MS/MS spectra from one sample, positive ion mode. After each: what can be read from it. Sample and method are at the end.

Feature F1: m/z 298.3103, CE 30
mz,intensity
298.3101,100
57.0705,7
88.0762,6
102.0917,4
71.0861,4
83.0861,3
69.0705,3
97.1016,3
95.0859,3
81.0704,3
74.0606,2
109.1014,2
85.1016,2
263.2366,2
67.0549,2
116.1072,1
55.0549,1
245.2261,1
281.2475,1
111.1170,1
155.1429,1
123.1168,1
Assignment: [M+H]+ of C19H39NO; a weak lead is nonadecanamide, CCCCCCCCCCCCCCCCCCC(N)=O or something close to it. Class: Fatty Acyls.
Chance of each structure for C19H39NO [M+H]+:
  nonadecanamide, CCCCCCCCCCCCCCCCCCC(N)=O (0.51)
  other (0.49)
Peak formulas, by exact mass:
  298.3101 C19H40NO+ (precursor)
  155.1429 C10H19O+
  123.1168 C9H15+
  116.1072 C6H14NO+
  111.1170 C8H15+
  109.1014 C8H13+
  102.0917 C5H12NO+
  97.1016 C7H13+
  95.0859 C7H11+
  88.0762 C4H10NO+
  85.1016 C6H13+
  83.0861 C6H11+
  81.0704 C6H9+
  74.0606 C3H8NO+
  71.0861 C5H11+
  69.0705 C5H9+
  67.0549 C5H7+
  57.0705 C4H9+
  55.0549 C4H7+

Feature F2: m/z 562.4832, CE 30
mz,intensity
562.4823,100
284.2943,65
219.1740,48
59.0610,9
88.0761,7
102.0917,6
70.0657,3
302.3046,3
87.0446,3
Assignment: By mass alone: 102.0917 C5H12NO+, 88.0761 C4H10NO+, 70.0657 C4H8N+, 59.0610 C2H7N2+. Formula: undetermined. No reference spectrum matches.

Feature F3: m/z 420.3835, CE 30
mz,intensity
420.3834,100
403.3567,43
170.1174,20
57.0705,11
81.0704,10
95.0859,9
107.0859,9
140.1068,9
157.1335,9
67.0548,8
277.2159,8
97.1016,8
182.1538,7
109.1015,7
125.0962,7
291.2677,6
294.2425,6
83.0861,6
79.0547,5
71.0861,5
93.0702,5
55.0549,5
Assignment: Best ion formula, uncertain: C27H50NO2+.
Peak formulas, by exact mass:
  420.3834 C27H50NO2+ (precursor)
  182.1538 C11H20NO+
  170.1174 C9H16NO2+
  140.1068 C8H14NO+
  125.0962 C8H13O+
  109.1015 C8H13+
  107.0859 C8H11+
  97.1016 C7H13+
  95.0859 C7H11+
  93.0702 C7H9+
  83.0861 C6H11+
  81.0704 C6H9+
  79.0547 C6H7+
  71.0861 C5H11+
  67.0548 C5H7+
  57.0705 C4H9+
  55.0549 C4H7+

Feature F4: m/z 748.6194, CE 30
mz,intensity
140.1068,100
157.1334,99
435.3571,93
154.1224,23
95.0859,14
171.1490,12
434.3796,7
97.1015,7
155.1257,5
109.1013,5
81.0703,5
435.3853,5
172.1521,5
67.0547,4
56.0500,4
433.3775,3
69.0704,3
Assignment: By mass alone: 97.1015 C7H13+, 95.0859 C7H11+. Formula: undetermined. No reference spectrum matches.

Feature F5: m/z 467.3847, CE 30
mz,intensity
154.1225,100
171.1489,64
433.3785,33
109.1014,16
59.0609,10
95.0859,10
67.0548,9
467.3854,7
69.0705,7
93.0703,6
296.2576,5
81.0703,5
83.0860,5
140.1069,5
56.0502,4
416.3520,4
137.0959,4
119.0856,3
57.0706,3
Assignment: Best ion formula, uncertain: C27H51N2O4+.
Peak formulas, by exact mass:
  467.3854 C27H51N2O4+ (precursor)
  171.1489 C9H19N2O+
  154.1225 C9H16NO+
  140.1069 C8H14NO+
  109.1014 C8H13+
  95.0859 C7H11+
  93.0703 C7H9+
  83.0860 C6H11+
  81.0703 C6H9+
  69.0705 C5H9+
  67.0548 C5H7+
  59.0609 C2H7N2+
  56.0502 C3H6N+

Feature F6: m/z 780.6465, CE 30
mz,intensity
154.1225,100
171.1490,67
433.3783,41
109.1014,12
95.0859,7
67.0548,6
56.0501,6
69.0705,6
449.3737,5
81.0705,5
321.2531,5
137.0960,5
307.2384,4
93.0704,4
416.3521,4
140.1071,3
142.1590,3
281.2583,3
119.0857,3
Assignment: By mass alone: 109.1014 C8H13+, 95.0859 C7H11+, 81.0705 C6H9+, 69.0705 C5H9+, 67.0548 C5H7+, 56.0501 C3H6N+. Formula: undetermined. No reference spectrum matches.

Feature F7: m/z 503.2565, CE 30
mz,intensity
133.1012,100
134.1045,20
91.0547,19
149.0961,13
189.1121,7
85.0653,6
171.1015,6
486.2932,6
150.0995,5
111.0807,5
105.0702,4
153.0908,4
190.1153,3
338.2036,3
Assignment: By mass alone: 133.1012 C10H13+, 91.0547 C7H7+, 85.0653 C5H9O+. Commonly read as 91.0547 (benzyl or tropylium), though other structures fit. Formula: undetermined. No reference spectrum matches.

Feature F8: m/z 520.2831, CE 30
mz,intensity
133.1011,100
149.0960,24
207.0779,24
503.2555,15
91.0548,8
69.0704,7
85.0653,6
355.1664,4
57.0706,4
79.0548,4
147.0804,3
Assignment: By mass alone: 133.1011 C10H13+, 91.0548 C7H7+, 85.0653 C5H9O+, 69.0704 C5H9+. Formula: undetermined. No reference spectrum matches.

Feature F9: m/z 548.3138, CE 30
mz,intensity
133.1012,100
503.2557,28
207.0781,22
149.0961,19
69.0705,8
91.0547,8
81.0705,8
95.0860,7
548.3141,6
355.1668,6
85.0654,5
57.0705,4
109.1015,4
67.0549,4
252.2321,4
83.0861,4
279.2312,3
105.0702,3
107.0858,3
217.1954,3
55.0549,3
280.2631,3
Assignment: By mass alone: 149.0961 C10H13O+, 133.1012 C10H13+, 95.0860 C7H11+, 91.0547 C7H7+, 81.0705 C6H9+, 69.0705 C5H9+. Formula: undetermined. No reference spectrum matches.

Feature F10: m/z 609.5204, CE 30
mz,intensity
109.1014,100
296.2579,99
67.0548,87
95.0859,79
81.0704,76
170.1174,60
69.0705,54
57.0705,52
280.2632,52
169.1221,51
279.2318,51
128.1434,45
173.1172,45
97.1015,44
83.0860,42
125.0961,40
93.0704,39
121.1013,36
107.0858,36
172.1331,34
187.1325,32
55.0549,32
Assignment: By mass alone: 128.1434 C8H18N+, 125.0961 C8H13O+, 121.1013 C9H13+, 109.1014 C8H13+, 107.0858 C8H11+, 97.1015 C7H13+, 95.0859 C7H11+, 93.0704 C7H9+, 83.0860 C6H11+, 81.0704 C6H9+, 69.0705 C5H9+, 67.0548 C5H7+, 57.0705 C4H9+, 55.0549 C4H7+. Formula: undetermined. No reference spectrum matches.

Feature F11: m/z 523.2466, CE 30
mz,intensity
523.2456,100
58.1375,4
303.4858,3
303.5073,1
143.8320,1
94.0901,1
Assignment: Composition C29H40KO6+; not identified further. Another ion of the same compound would help confirm this.

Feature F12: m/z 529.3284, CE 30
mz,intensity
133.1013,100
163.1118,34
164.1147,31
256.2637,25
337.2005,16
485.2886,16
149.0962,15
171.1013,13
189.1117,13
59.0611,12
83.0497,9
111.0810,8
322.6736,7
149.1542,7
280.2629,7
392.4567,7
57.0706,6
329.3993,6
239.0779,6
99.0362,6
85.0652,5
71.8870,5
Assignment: By mass alone: 163.1118 C11H15O+, 149.0962 C10H13O+, 133.1013 C10H13+, 111.0810 C7H11O+, 85.0652 C5H9O+, 83.0497 C5H7O+, 59.0611 C2H7N2+, 57.0706 C4H9+. Formula: undetermined. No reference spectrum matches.

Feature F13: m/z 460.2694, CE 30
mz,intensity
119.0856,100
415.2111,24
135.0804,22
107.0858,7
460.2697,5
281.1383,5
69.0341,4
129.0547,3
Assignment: By mass alone: 135.0804 C9H11O+, 119.0856 C9H11+, 107.0858 C8H11+. Formula: undetermined. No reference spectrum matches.

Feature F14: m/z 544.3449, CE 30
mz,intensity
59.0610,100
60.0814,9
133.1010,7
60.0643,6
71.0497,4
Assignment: By mass alone: 60.0814 C3H10N+, 59.0610 C2H7N2+. Formula: undetermined. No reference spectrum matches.

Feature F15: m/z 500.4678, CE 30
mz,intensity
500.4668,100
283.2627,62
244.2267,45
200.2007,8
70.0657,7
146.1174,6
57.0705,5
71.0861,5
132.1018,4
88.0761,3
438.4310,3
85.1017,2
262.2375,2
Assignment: Ion C30H62NO4+, likely [M+H]+ of C30H61NO4; structure open.
